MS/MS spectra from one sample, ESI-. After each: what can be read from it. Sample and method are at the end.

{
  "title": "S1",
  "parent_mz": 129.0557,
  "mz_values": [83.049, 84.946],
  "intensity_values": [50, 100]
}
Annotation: Tentative composition C6H9O3-. Possibly formed in the source. Much of the strong signal is not assigned to this ion. Retention time: 0.8 min.

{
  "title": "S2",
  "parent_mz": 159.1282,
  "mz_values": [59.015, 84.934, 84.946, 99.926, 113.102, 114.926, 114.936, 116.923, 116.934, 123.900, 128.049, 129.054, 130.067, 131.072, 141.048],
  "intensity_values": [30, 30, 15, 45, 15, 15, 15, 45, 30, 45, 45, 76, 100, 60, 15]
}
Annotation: No annotation. The spectrum may be mixed. Retention time: 0.8 min.

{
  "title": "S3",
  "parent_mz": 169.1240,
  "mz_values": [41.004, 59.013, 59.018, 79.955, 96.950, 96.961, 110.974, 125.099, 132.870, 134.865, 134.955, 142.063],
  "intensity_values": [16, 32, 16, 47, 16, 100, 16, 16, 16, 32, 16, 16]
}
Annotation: Tentative composition C10H17O2-. A better scan would help confirm this. Much of the strong signal is not assigned to this ion. The spectrum may be mixed. Retention time: 0.8 min.

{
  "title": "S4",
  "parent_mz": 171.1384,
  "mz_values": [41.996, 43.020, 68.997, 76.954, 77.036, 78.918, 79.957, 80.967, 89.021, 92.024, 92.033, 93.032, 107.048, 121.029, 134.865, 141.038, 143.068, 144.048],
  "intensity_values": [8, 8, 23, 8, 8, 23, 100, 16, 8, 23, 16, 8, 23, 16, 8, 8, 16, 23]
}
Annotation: Tentative composition C10H19O2-. A better scan would help confirm this. Much of the strong signal is not assigned to this ion. Retention time: 0.8 min.

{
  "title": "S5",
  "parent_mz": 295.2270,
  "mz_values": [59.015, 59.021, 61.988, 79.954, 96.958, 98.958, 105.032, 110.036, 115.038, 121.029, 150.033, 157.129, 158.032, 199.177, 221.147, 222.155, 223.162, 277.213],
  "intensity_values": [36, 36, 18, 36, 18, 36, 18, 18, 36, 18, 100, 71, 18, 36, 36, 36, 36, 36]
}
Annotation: Tentative composition C18H31O3-. A better scan would help confirm this. Much of the strong signal is not assigned to this ion. Retention time: 0.8 min.

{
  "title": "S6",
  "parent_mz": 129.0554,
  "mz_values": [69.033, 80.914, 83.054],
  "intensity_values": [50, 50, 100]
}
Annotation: Ion formula C6H9O3-; adduct and structure open. Possibly formed in the source. Retention time: 0.8 min.

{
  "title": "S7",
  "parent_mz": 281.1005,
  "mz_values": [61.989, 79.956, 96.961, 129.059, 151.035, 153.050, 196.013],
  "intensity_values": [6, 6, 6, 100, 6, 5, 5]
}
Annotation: No annotation. Retention time: 0.8 min.

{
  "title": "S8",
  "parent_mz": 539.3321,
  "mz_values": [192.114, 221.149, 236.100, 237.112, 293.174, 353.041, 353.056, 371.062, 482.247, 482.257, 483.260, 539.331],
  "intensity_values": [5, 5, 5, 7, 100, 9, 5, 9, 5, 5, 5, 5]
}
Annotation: Ranked ion formulas (unconfirmed): C28H47N2O8-, score 0.14. Retention time: 0.8 min.

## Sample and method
Organism or sample type: Homo sapiens
Acquired on: ABI Sciex 6600 TripleTOF
Genotype: wild type
Strain: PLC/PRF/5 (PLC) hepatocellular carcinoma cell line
Material: Cultured cells
Run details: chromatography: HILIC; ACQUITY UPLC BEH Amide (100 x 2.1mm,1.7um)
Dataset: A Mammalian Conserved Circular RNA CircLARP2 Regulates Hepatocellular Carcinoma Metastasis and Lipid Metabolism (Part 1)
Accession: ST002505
